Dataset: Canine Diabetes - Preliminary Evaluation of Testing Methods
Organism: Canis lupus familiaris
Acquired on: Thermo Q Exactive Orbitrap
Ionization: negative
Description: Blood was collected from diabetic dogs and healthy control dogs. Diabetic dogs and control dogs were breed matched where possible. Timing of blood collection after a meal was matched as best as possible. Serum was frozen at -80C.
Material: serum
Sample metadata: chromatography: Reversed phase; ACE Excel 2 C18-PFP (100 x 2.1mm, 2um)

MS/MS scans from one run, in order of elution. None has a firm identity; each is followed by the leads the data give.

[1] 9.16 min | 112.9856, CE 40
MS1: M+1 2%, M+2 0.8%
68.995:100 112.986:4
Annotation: Mass differences fit CO2 to 68.995. [M-H]- of C2HF3O2, probably Trifluoroacetic acid, O=C(O)C(F)(F)F. Class: Carboxylic acids and derivatives. A better scan would help confirm this. Estimated probability 0.77.
Candidates for C2HF3O2 [M-H]-, with the chance of each: Trifluoroacetic acid, O=C(O)C(F)(F)F (77%); something else (23%)

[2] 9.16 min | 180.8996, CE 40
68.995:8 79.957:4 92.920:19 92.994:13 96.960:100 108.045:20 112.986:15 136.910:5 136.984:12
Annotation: Likely inorganic or metal-containing ion. Estimated probability 0.80. The spectrum may be mixed.

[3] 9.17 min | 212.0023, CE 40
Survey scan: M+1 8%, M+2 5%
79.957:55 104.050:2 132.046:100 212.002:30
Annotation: Mass differences fit SO3 to 132.046. Tentatively Indoxyl sulfate, O=S(=O)(O)Oc1c[nH]c2ccccc12 (C8H7NO4S, [M-H]-). Class: Organic sulfuric acids and derivatives. Estimated probability 0.64.
Candidates for C8H7NO4S [M-H]-, with the chance of each: Indoxyl sulfate, O=S(=O)(O)Oc1c[nH]c2ccccc12 (64%); O=S(=O)(O)Oc1ccc2[nH]ccc2c1 (in silico) (3%); something else (33%)

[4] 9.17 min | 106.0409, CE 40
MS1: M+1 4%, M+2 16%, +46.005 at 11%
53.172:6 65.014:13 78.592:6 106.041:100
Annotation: Ion C5H4N3-, likely [M-H]- of C5H5N3; structure open. A better scan would help confirm this. Estimated probability 0.92.

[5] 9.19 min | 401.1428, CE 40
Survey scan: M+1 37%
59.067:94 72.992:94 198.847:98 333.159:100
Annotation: Best ion formula, uncertain: C16H26NaO10-. This ion alone may not settle the call.

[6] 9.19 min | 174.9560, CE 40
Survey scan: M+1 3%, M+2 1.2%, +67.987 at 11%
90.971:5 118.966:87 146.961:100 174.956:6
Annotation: Probably not a sample metabolite as such: calcium adduct ion, CaC3H3O6-. Estimated probability 0.89.

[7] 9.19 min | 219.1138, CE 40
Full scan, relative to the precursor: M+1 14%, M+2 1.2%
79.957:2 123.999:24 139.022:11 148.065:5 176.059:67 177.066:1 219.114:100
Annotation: Ion C12H15N2O2-, likely [M-H]- of C12H16N2O2; structure open. Estimated probability 0.87.

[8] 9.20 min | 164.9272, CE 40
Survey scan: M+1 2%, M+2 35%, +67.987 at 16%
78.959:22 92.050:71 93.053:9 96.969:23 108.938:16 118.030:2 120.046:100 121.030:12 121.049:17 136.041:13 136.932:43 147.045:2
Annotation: Likely inorganic or metal-containing ion. A better scan would help confirm this. Estimated probability 0.78.

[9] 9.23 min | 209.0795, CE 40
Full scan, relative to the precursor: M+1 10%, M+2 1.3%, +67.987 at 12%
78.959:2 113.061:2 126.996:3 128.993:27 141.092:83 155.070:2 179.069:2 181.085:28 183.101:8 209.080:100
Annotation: Mass differences fit CO to 181.085. [M+Na-2H]- of C9H16O4, probably Azelaic acid, O=C(O)CCCCCCCC(=O)O. Class: Fatty Acyls. This ion alone may not settle the call. Estimated probability 0.85.

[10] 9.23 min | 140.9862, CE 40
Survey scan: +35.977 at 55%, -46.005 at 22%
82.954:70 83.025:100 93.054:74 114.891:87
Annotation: Best ion formula, uncertain: C2H5O5S-. Much of the strong signal is not assigned to this ion.

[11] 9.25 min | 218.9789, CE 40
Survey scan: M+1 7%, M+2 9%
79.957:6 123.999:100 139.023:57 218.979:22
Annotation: Mass differences fit SO3 to 139.023. Best ion formula, uncertain: C7H7O4S2-. Estimated probability 0.82.

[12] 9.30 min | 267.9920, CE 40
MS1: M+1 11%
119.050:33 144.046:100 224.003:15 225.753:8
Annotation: Mass differences fit CO2 to 224.003. Ion C10H6NO6S-, likely [M-H]- of C10H7NO6S; structure open. Estimated probability 0.76.
Candidates for C10H7NO6S [M-H]-, with the chance of each: 4-oxo-7-sulfo-1H-quinoline-3-carboxylic acid, O=C(O)c1c[nH]c2cc(S(=O)(=O)O)ccc2c1=O (14%); 8-hydroxy-5-sulfoquinoline-7-carboxylic acid, O=C(O)c1cc(S(=O)(=O)O)c2cccnc2c1O (5%); something else (81%)

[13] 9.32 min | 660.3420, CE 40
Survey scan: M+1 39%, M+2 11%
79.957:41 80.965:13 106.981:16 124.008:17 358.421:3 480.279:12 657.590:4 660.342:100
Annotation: Mass differences fit C6H12O6 to 480.279. Ion C32H54NO11S-, likely [M-H]- of C32H55NO11S; structure open. Estimated probability 0.79.
Candidates for C32H55NO11S [M-H]-, with the chance of each: CC(CCC(=O)NCCS(=O)(=O)O)C1CCC2C3C(O)CC4CC(OC5OC(CO)C(O)C(O)C5O)CCC4(C)C3CCC12C (in silico) (13%); CC(CCC(=O)NCCS(=O)(=O)O)C1CCC2C3CCC4CC(OC5OC(CO)C(O)C(O)C5O)CCC4(C)C3CC(O)C12C (in silico) (5%); something else (82%)

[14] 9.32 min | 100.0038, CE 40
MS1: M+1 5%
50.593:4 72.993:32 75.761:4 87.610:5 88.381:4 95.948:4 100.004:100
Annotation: Mass differences fit HCN to 72.993. Ion C3H2NO3-, likely [M-H]- of C3H3NO3; structure open. A better scan would help confirm this. Estimated probability 0.72.
Candidates for C3H3NO3 [M-H]-, with the chance of each: 4-hydroxy-2H-1,2-oxazol-5-one, O=c1o[nH]cc1O (8%); 2-cyano-2-hydroxyacetic acid, N#CC(O)C(=O)O (in silico) (5%); 1,3-oxazole-4,5-diol, Oc1ncoc1O (3%); something else (84%)

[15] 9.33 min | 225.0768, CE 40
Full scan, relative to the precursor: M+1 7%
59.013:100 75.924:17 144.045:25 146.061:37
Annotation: Ion C11H13O5-, likely [M-H]- of C11H14O5; structure open. Estimated probability 0.76.

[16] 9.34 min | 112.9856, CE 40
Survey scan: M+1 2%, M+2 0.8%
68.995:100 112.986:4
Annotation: Mass differences fit CO2 to 68.995. [M-H]- of C2HF3O2, probably Trifluoroacetic acid, O=C(O)C(F)(F)F. Class: Carboxylic acids and derivatives. Estimated probability 0.81.
Candidates for C2HF3O2 [M-H]-, with the chance of each: Trifluoroacetic acid, O=C(O)C(F)(F)F (81%); something else (19%)

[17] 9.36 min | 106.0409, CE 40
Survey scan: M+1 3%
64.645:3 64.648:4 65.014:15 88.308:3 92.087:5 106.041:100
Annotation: Ion C5H4N3-, likely [M-H]- of C5H5N3; structure open.

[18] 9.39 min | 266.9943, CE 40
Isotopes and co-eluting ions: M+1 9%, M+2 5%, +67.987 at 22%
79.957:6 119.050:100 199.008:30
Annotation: Ion C9H8NaO6S-, likely [M-H+HCOONa]- of C8H8O4S; structure open. This ion alone may not settle the call. Estimated probability 0.93.

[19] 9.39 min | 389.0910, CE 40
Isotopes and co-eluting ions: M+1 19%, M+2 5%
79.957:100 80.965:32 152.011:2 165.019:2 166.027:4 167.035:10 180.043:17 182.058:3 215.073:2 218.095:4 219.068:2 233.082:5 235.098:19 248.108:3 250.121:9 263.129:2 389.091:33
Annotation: Best ion formula, uncertain: C16H21O9S-. Estimated probability 0.51.

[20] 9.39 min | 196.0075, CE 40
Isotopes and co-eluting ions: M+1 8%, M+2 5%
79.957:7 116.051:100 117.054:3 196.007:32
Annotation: Mass differences fit SO3 to 116.051. Best ion formula, uncertain: C8H6NO3S-. Estimated probability 0.82.

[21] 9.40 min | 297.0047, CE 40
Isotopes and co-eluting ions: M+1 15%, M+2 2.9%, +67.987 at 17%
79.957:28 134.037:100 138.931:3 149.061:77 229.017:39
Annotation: Best ion formula, uncertain: C10H10NaO7S-. This ion alone may not settle the call. Estimated probability 0.67.

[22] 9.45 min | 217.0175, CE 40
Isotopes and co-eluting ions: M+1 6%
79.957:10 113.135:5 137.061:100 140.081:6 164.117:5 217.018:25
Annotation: Mass differences fit SO3 to 137.061. Ion C8H9O5S-, likely [M-H]- of C8H10O5S; structure open. Estimated probability 0.78.
Candidates for C8H10O5S [M-H]-, with the chance of each: 2-methoxy-4-methylphenol sulfate, COc1cc(C)ccc1OS(=O)(=O)O (7%); (5-ethyl-2-hydroxyphenyl)oxidanesulfonic acid, CCc1ccc(O)c(OS(=O)(=O)O)c1 (6%); (2-methoxy-5-methylphenyl) hydrogen sulfate, COc1ccc(C)cc1OS(=O)(=O)O (in silico) (3%); something else (84%)
